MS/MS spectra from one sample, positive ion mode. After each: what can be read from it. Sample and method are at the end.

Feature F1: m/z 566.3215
67.0547 Th, 7 "C5H7+" | 69.0702 Th, 3 | 79.0546 Th, 4 "C6H7+" | 81.0701 Th, 7 "C6H9+" | 86.0966 Th, 50 "C5H12N+" | 91.0543 Th, 8 "C7H7+" | 93.0699 Th, 7 "C7H9+" | 95.0855 Th, 6 "C7H11+" | 104.1070 Th, 26 "C5H14NO+" | 105.0701 Th, 5 "C8H9+" | 107.0856 Th, 4 "C8H11+" | 119.0855 Th, 6 "C9H11+" | 129.0551 Th, 3 | 133.1011 Th, 4 "C10H13+" | 146.9819 Th, 100 "C2H5NaO4P+" | 157.1012 Th, 3 | 361.2734 Th, 5 "C23H37O3+" | 383.2567 Th, 13 | 384.2628 Th, 3 | 507.2484 Th, 37 "C25H41NaO7P+" | 508.2517 Th, 4 | 566.3243 Th, 7 "C28H50NNaO7P+ (precursor)"
Likely formula C28H50NO7P ([M+Na]+, ion C28H50NNaO7P+). Estimated probability 0.98. Retention 358 s.

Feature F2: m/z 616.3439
62.0604 Th, 13 "C2H8NO+" | 70.0653 Th, 10 "C4H8N+" | 72.0810 Th, 35 "C4H10N+" | 81.0341 Th, 8 "C5H5O+" | 84.0810 Th, 18 "C5H10N+" | 86.0600 Th, 9 "C4H8NO+" | 86.0965 Th, 37 "C5H12N+" | 98.9843 Th, 28 "H4O4P+" | 104.9002 Th, 8 | 109.0284 Th, 11 "C6H5O2+" | 110.0713 Th, 14 | 120.0811 Th, 9 "C8H10N+" | 127.0030 Th, 8 "C5H3O4+" | 129.1024 Th, 14 | 207.0050 Th, 10 "C6H8O6P+" | 220.8832 Th, 7 | 243.0281 Th, 13 "C13H7O5+" | 268.0585 Th, 13 "C8H15NO7P+" | 277.0891 Th, 33 | 286.0682 Th, 100 "C8H17NO8P+" | 313.2725 Th, 10 | 548.7346 Th, 8
Tentative composition C27H55NO12P+. This scan alone may not settle the call. Estimated probability 0.73. Retention 359 s.
Structure candidates for C27H54NO12P [M+H]+, most likely first: CCCCCCCCCCCCCCCC(=O)OCC(O)COC1OC(COP(=O)(O)OCCN)C(O)C(O)C1O (in silico) (10%); other (90%)

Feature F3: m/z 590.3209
67.0546 Th, 5 "C5H7+" | 70.0655 Th, 9 "C4H8N+" | 79.0546 Th, 11 "C6H7+" | 81.0702 Th, 10 "C6H9+" | 84.0806 Th, 7 "C5H10N+" | 86.0965 Th, 80 "C5H12N+" | 91.0544 Th, 6 "C7H7+" | 93.0701 Th, 7 "C7H9+" | 104.1066 Th, 6 "C5H14NO+" | 120.0807 Th, 5 "C8H10N+" | 129.1026 Th, 5 | 146.9819 Th, 100 "C2H5NaO4P+" | 188.1429 Th, 5 "C13H18N+" | 222.1281 Th, 7 "C16H16N+" | 324.7786 Th, 5 | 335.2118 Th, 11 | 363.2077 Th, 8 | 378.0224 Th, 5 | 403.8873 Th, 5 | 407.2564 Th, 19 | 531.2479 Th, 30 "C27H41NaO7P+" | 590.3247 Th, 7 "C30H50NNaO7P+ (precursor)"
A weak lead: LPC 22:6, C30H50NO7P, [M+Na]+. Estimated probability 0.61. Retention 359 s.

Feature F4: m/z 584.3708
54.0800 Th, 2 | 60.0812 Th, 4 "C3H10N+" | 70.0657 Th, 4 | 72.0812 Th, 5 "C4H10N+" | 84.0809 Th, 6 "C5H10N+" | 86.0966 Th, 23 "C5H12N+" | 104.1071 Th, 100 "C5H14NO+" | 110.0715 Th, 4 | 184.0736 Th, 22 "C5H15NO4P+" | 204.0364 Th, 3 | 269.0026 Th, 3 | 274.0041 Th, 3 | 584.3724 Th, 5 "C31H55NO7P+ (precursor)"
Tentative composition C31H55NO7P+. Estimated probability 0.78. Retention 359 s.

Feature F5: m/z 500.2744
68.9457 Th, 3 | 69.0702 Th, 3 | 84.0810 Th, 4 "C5H10N+" | 86.0966 Th, 19 "C5H12N+" | 95.0858 Th, 3 | 104.1069 Th, 48 "C5H14NO+" | 120.9662 Th, 16 | 167.1386 Th, 4 | 176.9924 Th, 4 | 186.9613 Th, 3 | 195.0031 Th, 16 "C3H9NaO6P+" | 337.2739 Th, 16 "C21H37O3+" | 377.2701 Th, 4 | 390.8183 Th, 3 | 439.2225 Th, 24 "C21H37NaO6P+" | 441.2359 Th, 27 | 457.2326 Th, 100 "C21H39NaO7P+" | 458.2404 Th, 4 | 500.2767 Th, 13 "C23H44NNaO7P+ (precursor)"
A weak lead: LPE 18:2, C23H44NO7P, [M+Na]+. Estimated probability 0.53. Retention 360 s.

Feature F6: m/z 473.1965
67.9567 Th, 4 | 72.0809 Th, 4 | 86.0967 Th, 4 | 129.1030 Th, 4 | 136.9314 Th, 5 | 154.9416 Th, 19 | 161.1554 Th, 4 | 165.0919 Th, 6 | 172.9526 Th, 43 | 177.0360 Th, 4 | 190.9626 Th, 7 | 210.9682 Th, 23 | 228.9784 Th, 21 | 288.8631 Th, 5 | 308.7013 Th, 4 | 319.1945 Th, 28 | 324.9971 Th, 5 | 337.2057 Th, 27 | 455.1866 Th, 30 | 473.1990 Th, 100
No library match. No formula scored well. Losses from the precursor: H2O to 455.1866. By mass alone: 86.0967 C5H12N+, 72.0809 C4H10N+. Retention 360 s.

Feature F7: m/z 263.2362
67.0547 Th, 42 "C5H7+" | 69.0702 Th, 13 "C5H9+" | 79.0546 Th, 20 "C6H7+" | 81.0702 Th, 82 "C6H9+" | 83.0857 Th, 9 "C6H11+" | 91.0545 Th, 9 "C7H7+" | 93.0698 Th, 9 "C7H9+" | 95.0856 Th, 87 "C7H11+" | 97.1012 Th, 10 "C7H13+" | 105.0700 Th, 11 "C8H9+" | 107.0854 Th, 20 "C8H11+" | 109.1015 Th, 55 "C8H13+" | 121.1013 Th, 24 "C9H13+" | 123.1168 Th, 29 "C9H15+" | 133.1016 Th, 30 "C10H13+" | 135.1168 Th, 13 "C10H15+" | 147.1173 Th, 10 "C11H15+" | 149.1330 Th, 24 "C11H17+" | 161.1338 Th, 9 | 163.1486 Th, 8 "C12H19+" | 245.2248 Th, 47 | 263.2368 Th, 100 "C18H31O+ (precursor)"
Ion formula C18H31O+; adduct and structure open. Estimated probability 1.00. Retention 360 s.

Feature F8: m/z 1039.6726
60.0812 Th, 4 "C3H10N+" | 70.0654 Th, 5 "C4H8N+" | 84.0807 Th, 1 | 86.0966 Th, 18 "C5H12N+" | 102.0545 Th, 1 | 104.1070 Th, 100 "C5H14NO+" | 105.1105 Th, 2 | 124.9995 Th, 2 | 135.8950 Th, 1 | 158.0058 Th, 1 | 184.0735 Th, 96 "C5H15NO4P+" | 185.0765 Th, 1 | 185.7789 Th, 1 | 261.8706 Th, 1 | 381.1457 Th, 1 | 424.3661 Th, 1 | 434.4168 Th, 1 | 502.3290 Th, 3 | 520.3407 Th, 26 | 521.3418 Th, 5 | 558.7275 Th, 1 | 736.8258 Th, 1
Tentative composition C52H101N2O14P2+. Estimated probability 0.80. Retention 363 s.

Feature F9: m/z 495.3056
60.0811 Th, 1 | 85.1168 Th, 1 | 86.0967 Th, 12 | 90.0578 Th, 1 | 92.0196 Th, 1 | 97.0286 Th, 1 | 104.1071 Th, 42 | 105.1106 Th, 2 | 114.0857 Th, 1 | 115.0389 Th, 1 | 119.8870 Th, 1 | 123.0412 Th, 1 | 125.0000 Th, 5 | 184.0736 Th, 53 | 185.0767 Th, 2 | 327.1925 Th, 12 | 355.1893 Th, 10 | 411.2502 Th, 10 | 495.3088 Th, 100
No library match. No formula scored well. By mass alone: 104.1071 C5H14NO+, 86.0967 C5H12N+. Retention 363 s.

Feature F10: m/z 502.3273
59.0496 Th, 26 "C3H7O+" | 62.0605 Th, 14 "C2H8NO+" | 67.0547 Th, 7 "C5H7+" | 69.0701 Th, 4 "C5H9+" | 71.0734 Th, 6 | 81.0703 Th, 16 "C6H9+" | 86.0966 Th, 100 "C5H12N+" | 101.8853 Th, 3 | 104.1069 Th, 35 "C5H14NO+" | 110.1039 Th, 4 | 125.0000 Th, 20 "C2H6O4P+" | 131.0705 Th, 24 "C6H11O3+" | 143.9770 Th, 4 | 163.0156 Th, 34 "C5H8O4P+" | 184.0734 Th, 5 "C5H15NO4P+" | 214.0244 Th, 4 | 264.2701 Th, 14 | 361.2741 Th, 8 "C23H37O3+" | 443.2552 Th, 19 "C23H40O6P+" | 502.3289 Th, 71 "C26H49NO6P+ (precursor)"
Tentative composition C26H49NO6P+. Class: Glycerophospholipids. Estimated probability 0.77. Retention 363 s.

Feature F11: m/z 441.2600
55.0547 Th, 3 | 57.0340 Th, 7 "C3H5O+" | 57.0704 Th, 6 "C4H9+" | 67.0545 Th, 1 | 69.0702 Th, 8 "C5H9+" | 71.0858 Th, 3 | 81.0700 Th, 3 | 83.0857 Th, 6 "C6H11+" | 85.0285 Th, 3 | 85.1014 Th, 1 | 95.0857 Th, 3 | 97.1012 Th, 6 "C7H13+" | 98.9842 Th, 44 "H4O4P+" | 111.1169 Th, 4 "C8H15+" | 155.0105 Th, 100 "C3H8O5P+" | 156.0145 Th, 1 | 173.0211 Th, 13 "C3H10O6P+" | 229.0476 Th, 12 "C6H14O7P+"
A weak lead: LPG O-14:1, C20H41O8P, [M+H]+. Estimated probability 0.64. Retention 364 s.

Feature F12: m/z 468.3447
57.0703 Th, 1 | 60.0812 Th, 4 "C3H10N+" | 86.0966 Th, 13 "C5H12N+" | 87.0998 Th, 1 | 104.1071 Th, 100 "C5H14NO+" | 105.1104 Th, 4 | 125.0000 Th, 7 "C2H6O4P+" | 181.0265 Th, 1 | 184.0734 Th, 14 "C5H15NO4P+" | 185.0773 Th, 1 | 468.3454 Th, 11 "C23H51NO6P+ (precursor)"
Probably LPC O-15:0, C23H50NO6P, as [M+H]+. Estimated probability 0.83. Retention 365 s.

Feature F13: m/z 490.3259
59.0496 Th, 5 "C3H7O+" | 86.0964 Th, 32 "C5H12N+" | 104.1070 Th, 100 "C5H14NO+" | 124.9990 Th, 5 | 146.9821 Th, 6 "C2H5NaO4P+" | 158.0738 Th, 4 | 238.1908 Th, 4 | 304.8873 Th, 4 | 430.2403 Th, 5 | 431.2545 Th, 45 "C20H41NaO6P+" | 464.6927 Th, 4 | 490.3259 Th, 8 "C23H50NNaO6P+ (precursor)"
Probably LPC O-15:0, C23H50NO6P, as [M+Na]+. Estimated probability 0.71. Retention 366 s.

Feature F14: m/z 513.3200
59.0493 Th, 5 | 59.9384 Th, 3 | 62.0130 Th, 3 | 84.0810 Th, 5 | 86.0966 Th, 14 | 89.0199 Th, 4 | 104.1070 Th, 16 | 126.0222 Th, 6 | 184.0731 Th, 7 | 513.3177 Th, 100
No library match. No formula scored well. By mass alone: 104.1070 C5H14NO+, 86.0966 C5H12N+, 84.0810 C5H10N+, 59.0493 C3H7O+. Retention 366 s.

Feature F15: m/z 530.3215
69.0702 Th, 1 | 86.0966 Th, 17 "C5H12N+" | 95.0856 Th, 1 | 104.1070 Th, 100 "C5H14NO+" | 105.1105 Th, 3 | 146.9820 Th, 16 "C2H5NaO4P+" | 184.0735 Th, 3 | 325.2744 Th, 7 "C20H37O3+" | 471.2486 Th, 29 "C22H41NaO7P+" | 472.2526 Th, 4 | 530.3213 Th, 5 "C25H50NNaO7P+ (precursor)"
A weak lead: LPC 17:1, C25H50NO7P, [M+Na]+. Estimated probability 0.66. Retention 367 s.

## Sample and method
Organism: Mus musculus
Mass spectrometer: Q Exactive
Extract: methanol-water (1:1)
Material: caecum
Method: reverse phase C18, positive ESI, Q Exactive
Dataset: ABX 3D Mouse Plates 1-16
Keywords: 3DMouse
Repository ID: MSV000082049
